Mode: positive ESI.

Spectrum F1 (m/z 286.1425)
95.053; 44
112.074; 58
112.090; 50
135.045; 97 <C8H7O2+ (loss of C9H13NO)>
135.117; 48 <C10H15+ (loss of C7H5NO3)>
141.128; 45
143.054; 56
171.046; 161
201.054; 899 <C12H9O3+ (loss of C5H11N)>
202.056; 113
240.226; 75
241.242; 43
267.195; 91
286.143; 1000 <C17H20NO3+ (precursor)>
What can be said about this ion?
Best ion formula, uncertain: C17H20NO3+. Elutes at 314 s.

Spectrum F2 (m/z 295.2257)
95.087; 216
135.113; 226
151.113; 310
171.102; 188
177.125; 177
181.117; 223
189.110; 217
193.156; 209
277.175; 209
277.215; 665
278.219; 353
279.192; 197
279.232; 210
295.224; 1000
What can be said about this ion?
Losses from the precursor: H2O to 277.215. Elutes at 314 s.

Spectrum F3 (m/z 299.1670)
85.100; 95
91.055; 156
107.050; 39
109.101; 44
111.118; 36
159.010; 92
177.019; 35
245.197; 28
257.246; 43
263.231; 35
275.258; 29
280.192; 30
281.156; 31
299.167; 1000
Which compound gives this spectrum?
Losses from the precursor: H2O to 281.156. Tentative formulas, best first: C16H27O3S+ (score 0.60, explains 44%). If right, neutral C16H26O3S, [M+H]+. Assuming C16H27O3S+: assigned ions: 281.156 C16H25O2S+, 159.010 C6H7O3S+, 109.101 C8H13+, 107.050 C7H7O+, 91.055 C7H7+, 85.100 C6H13+. Elutes at 316 s.

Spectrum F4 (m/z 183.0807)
95.051; 56
104.973; 33
105.034; 801 <C7H5O+ (loss of C6H6)>
106.038; 56
113.057; 36
113.099; 31
123.079; 33
147.078; 29
153.093; 33
159.968; 33
165.054; 36
165.095; 35
177.979; 30
183.080; 1000 <C13H11O+ (precursor)>
What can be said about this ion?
[M+H]+ of C13H10O; best candidate, uncertain: Benzophenone, O=C(c1ccccc1)c1ccccc1. This spectrum alone may not be enough to confirm it. Elutes at 316 s.
Possible structures for C13H10O [M+H]+ (probability): Benzophenone, O=C(c1ccccc1)c1ccccc1 0.51; none of these 0.49

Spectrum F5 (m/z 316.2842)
94.064; 48
95.087; 67
248.235; 77
250.253; 185 <C17H32N+ (loss of CH6O3)>
260.237; 58
262.253; 57 <C18H32N+ (loss of 3 H2O)>
263.236; 74 <C18H31O+ (loss of 2 H2O + NH3)>
278.247; 68
279.232; 104
280.262; 1000 <C18H34NO+ (loss of 2 H2O)>
281.264; 177
298.272; 211 <C18H36NO2+ (loss of H2O)>
299.165; 248
316.283; 254 <C18H38NO3+ (precursor)>
Which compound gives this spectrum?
Likely formula C18H37NO3 ([M+H]+, ion C18H38NO3+). Elutes at 318 s.
Possible structures for C18H37NO3 [M+H]+ (probability): Prosopine, CC(O)CCCCCCCCCCC1CCC(O)C(CO)N1 0.13; none of these 0.87

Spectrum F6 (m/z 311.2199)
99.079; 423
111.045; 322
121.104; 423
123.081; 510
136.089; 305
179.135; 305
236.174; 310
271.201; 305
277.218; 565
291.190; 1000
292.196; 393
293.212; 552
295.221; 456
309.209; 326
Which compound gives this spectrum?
Fragments with one fitting formula: 111.045 C6H7O2+. Elutes at 318 s.

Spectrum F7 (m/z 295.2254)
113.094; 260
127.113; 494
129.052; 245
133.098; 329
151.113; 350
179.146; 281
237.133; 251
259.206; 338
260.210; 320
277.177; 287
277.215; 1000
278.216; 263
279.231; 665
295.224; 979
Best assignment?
Best ion formula, uncertain: C18H31O3+. Elutes at 319 s.

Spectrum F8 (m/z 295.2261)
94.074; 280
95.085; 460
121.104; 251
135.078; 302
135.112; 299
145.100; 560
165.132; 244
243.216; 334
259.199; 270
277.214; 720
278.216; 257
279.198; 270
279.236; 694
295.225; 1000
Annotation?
Composition C18H31O3+; not identified further. Some main peaks are unassigned, so the spectrum may be mixed. Elutes at 321 s.

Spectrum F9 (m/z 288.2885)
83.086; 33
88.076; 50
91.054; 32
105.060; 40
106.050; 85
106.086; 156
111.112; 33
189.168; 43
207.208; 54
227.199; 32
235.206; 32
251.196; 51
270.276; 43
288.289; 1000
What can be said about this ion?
Fragments with one fitting formula: 106.086 C4H12NO2+, 88.076 C4H10NO+, 83.086 C6H11+. Elutes at 322 s.

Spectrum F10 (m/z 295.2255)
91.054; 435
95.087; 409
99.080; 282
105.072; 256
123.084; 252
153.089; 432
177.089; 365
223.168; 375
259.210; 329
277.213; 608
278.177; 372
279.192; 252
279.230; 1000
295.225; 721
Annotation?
Best ion formula, uncertain: C18H31O3+. Elutes at 322 s.

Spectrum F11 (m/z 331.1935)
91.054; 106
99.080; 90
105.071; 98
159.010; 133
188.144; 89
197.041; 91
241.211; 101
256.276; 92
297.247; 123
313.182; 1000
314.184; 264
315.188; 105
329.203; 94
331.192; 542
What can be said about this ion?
Losses from the precursor: H2O to 313.182. Fragments with one fitting formula: 105.071 C8H9+, 91.054 C7H7+. Tentative formulas, best first: C17H31O4S+ (score 0.22, explains 37%). Elutes at 324 s.

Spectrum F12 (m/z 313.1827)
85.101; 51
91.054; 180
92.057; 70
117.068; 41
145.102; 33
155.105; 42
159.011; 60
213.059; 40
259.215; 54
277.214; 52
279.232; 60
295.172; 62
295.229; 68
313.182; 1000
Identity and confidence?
Losses from the precursor: H2O to 295.172. Fragments with one fitting formula: 91.054 C7H7+, 85.101 C6H13+. Elutes at 325 s.

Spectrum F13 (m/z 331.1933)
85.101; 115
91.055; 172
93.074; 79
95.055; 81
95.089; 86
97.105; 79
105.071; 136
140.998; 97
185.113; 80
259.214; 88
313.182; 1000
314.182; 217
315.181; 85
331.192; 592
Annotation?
Losses from the precursor: H2O to 313.182. Fragments with one fitting formula: 105.071 C8H9+, 91.055 C7H7+, 85.101 C6H13+. Elutes at 325 s.

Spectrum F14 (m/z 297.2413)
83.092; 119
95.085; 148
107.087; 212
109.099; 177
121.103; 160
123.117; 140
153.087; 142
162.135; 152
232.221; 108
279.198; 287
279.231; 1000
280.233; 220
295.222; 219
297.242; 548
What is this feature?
Best ion formula, uncertain: C18H33O3+. Elutes at 327 s.

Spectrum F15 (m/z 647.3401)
185.099; 52 <C10H17OS+>
245.133; 54
279.238; 52
335.164; 1000
335.225; 69 <C17H35O4S+>
336.167; 189
353.174; 235
485.145; 52
583.346; 87
591.278; 51 <C30H48NaO6S2+ (loss of C4H8)>
610.333; 63
627.293; 58
628.389; 59
645.410; 54
What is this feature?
Best ion formula, uncertain: C34H56NaO6S2+. Another ion of the same compound would help confirm this. Elutes at 327 s.

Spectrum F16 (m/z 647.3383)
109.061; 49 <C5H10NaO+>
214.125; 39
230.241; 59
253.213; 65 <C14H30NaO2+>
275.203; 37
335.163; 1000
335.216; 100
336.166; 205
336.217; 36
337.165; 87
353.174; 259
354.176; 56
423.240; 43 <C24H39O2S2+>
457.256; 39
Best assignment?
Best ion formula, uncertain: C34H56NaO6S2+. Another ion of the same compound would help confirm this. Elutes at 328 s.

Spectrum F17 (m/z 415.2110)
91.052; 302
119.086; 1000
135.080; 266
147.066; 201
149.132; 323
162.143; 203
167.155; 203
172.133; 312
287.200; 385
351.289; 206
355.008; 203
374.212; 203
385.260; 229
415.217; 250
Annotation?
Best ion formula, uncertain: C24H31O6+. Some main peaks are unassigned, so the spectrum may be mixed. Elutes at 328 s.

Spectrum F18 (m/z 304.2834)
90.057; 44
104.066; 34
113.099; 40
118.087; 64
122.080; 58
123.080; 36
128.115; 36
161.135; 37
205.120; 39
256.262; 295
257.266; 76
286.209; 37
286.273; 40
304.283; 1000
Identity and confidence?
Losses from the precursor: H2O to 286.273. Fragments with one fitting formula: 122.080 C4H12NO3+. Tentative formulas, best first: C17H38NO3+ (score 0.40, explains 31%). Elutes at 329 s.

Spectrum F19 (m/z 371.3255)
137.067; 47
137.142; 49
177.089; 49
178.136; 46
195.141; 47
211.206; 46 <C14H27O+ (loss of C7H16N2O2)>
268.262; 1000 <C17H34NO+ (loss of C4H9NO2)>
269.267; 228
279.235; 51
293.206; 52
295.221; 93
297.120; 53
313.182; 56
371.324; 198 <C21H43N2O3+ (precursor)>
Identity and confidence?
Best ion formula, uncertain: C21H43N2O3+. Elutes at 330 s.

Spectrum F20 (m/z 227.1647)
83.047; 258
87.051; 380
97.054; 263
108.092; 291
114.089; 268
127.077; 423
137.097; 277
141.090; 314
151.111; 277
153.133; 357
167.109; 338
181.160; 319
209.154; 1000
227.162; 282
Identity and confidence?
Composition C13H23O3+; not identified further. Elutes at 331 s.

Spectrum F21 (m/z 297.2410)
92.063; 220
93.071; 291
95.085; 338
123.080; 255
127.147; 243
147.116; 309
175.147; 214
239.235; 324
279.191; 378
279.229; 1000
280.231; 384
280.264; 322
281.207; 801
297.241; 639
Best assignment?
Best ion formula, uncertain: C18H33O3+. This scan alone may not settle the call. Some main peaks are unassigned, so the spectrum may be mixed. Elutes at 332 s.

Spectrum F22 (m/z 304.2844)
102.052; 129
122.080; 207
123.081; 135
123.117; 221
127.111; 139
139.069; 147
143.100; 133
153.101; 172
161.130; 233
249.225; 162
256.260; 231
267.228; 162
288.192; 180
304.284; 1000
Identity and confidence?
Best ion formula, uncertain: C17H38NO3+. This spectrum alone may not be enough to confirm it. Some main peaks are unassigned, so the spectrum may be mixed. Elutes at 332 s.

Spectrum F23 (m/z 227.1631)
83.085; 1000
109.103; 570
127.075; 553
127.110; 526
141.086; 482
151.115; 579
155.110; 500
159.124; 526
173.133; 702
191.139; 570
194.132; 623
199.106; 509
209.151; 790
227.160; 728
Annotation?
Fragments with one fitting formula: 83.085 C6H11+. Elutes at 332 s.

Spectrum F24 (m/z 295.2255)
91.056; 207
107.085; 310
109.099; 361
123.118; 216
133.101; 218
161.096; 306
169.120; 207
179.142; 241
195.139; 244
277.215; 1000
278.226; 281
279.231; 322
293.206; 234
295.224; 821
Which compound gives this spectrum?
Losses from the precursor: H2O to 277.215. Fragments with one fitting formula: 133.101 C10H13+. Elutes at 333 s.

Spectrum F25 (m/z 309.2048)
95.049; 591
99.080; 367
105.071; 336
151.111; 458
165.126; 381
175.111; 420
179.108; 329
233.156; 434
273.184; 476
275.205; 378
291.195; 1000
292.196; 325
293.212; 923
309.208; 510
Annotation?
Best ion formula, uncertain: C18H29O4+. Elutes at 333 s.

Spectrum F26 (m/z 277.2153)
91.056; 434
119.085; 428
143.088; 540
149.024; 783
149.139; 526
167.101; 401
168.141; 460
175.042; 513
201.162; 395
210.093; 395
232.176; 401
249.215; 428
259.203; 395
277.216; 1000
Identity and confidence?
Best ion formula, uncertain: C18H29O2+. This scan alone may not settle the call. Some main peaks are unassigned, so the spectrum may be mixed. Elutes at 334 s.

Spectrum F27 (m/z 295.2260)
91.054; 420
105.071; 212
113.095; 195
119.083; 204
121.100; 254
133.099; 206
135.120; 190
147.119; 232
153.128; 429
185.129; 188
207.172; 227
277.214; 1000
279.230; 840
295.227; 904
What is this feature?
Best ion formula, uncertain: C18H31O3+. Elutes at 334 s.

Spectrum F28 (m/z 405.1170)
289.032; 63 <C14H9O7+ (loss of C6H12O2)>
304.058; 56 <C15H12O7+•>
317.030; 66 <C15H9O8+ (loss of C5H12O)>
332.051; 130 <C16H12O8+•>
347.076; 177 <C17H15O8+ (loss of C3H6O)>
357.062; 153 <C18H13O8+ (loss of C2H8O)>
358.063; 57
372.082; 80 <C19H16O8+•>
373.091; 156 <C19H17O8+ (loss of CH4O)>
375.070; 390 <C18H15O9+ (loss of C2H6)>
376.072; 126
390.094; 208 <C19H18O9+•>
403.141; 132
405.117; 1000 <C20H21O9+ (precursor)>
What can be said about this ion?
Likely formula C20H20O9 ([M+H]+, ion C20H21O9+). Likely class: Flavonoids. Elutes at 335 s.

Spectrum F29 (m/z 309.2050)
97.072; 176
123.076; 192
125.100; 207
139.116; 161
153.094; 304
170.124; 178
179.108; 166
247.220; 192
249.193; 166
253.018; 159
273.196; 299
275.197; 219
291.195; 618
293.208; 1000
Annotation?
Best ion formula, uncertain: C18H29O4+. This scan alone may not settle the call. Some main peaks are unassigned, so the spectrum may be mixed. Elutes at 335 s.

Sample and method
Source: Homo sapiens
Acquired on: maXis
Study design: MS/MS data were collected from the skin of people living in towns and from surfaces in their homes (walls and floors of living room, bedroom, kitchen and bathroom). The study looks at how urbanization and house features shape the chemistry of skin and the built environment.
Material: skin of right hand
Title: Amazon urbanization skin and environmental samples
Tags: Amazon, skin, environment, urbanization
Repository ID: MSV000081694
